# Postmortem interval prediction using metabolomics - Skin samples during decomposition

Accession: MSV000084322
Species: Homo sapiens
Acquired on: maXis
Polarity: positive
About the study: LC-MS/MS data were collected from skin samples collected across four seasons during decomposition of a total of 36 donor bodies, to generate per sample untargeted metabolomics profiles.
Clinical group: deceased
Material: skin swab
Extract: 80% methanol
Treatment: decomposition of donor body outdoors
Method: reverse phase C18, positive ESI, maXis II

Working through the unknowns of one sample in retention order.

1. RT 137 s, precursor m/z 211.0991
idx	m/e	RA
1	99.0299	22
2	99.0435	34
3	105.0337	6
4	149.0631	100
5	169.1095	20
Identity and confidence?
Ranked ion formulas (unconfirmed): C8H19O4S+, score 0.09.

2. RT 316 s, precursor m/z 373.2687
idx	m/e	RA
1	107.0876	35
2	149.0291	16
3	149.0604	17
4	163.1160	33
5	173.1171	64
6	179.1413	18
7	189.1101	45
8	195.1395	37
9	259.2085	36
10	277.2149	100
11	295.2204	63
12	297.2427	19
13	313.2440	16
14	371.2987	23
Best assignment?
Precursor loses C6H6 to 295.2204.

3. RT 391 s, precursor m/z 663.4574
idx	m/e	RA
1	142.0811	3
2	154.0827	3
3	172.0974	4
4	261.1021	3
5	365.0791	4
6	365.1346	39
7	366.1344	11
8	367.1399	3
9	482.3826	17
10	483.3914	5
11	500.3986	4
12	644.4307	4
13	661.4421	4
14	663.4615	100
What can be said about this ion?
Best ion formula, uncertain: C33H68NaO11+. Another ion of the same compound would help confirm this.

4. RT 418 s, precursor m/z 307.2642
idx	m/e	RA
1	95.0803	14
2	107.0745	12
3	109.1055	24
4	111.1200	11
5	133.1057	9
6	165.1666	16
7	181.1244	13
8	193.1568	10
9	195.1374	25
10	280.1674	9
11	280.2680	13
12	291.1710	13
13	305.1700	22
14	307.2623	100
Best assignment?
Best ion formula, uncertain: C20H35O2+. This scan alone may not settle the call.

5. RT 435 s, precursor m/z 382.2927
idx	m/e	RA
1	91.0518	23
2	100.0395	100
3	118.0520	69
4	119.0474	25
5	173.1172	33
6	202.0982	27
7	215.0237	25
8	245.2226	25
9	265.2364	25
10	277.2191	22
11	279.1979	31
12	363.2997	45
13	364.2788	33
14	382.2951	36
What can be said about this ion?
Best ion formula, uncertain: C22H40NO4+.

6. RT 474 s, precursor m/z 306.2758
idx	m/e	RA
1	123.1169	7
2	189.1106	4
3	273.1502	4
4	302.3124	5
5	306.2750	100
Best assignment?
Best ion formula, uncertain: C18H37NNaO+. Another ion of the same compound would help confirm this.

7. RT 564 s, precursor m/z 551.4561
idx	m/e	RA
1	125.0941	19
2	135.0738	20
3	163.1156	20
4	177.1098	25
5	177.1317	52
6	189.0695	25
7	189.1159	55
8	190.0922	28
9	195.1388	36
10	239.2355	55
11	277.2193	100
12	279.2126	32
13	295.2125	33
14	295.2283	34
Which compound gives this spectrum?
Not annotated.

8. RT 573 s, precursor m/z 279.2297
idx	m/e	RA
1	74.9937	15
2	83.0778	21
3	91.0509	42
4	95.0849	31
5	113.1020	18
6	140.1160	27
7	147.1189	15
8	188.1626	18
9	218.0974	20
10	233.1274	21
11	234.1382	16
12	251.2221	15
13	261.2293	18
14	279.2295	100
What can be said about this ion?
Best ion formula, uncertain: C18H31O2+. Another ion of the same compound would help confirm this. Some main peaks are unassigned, so the spectrum may be mixed.
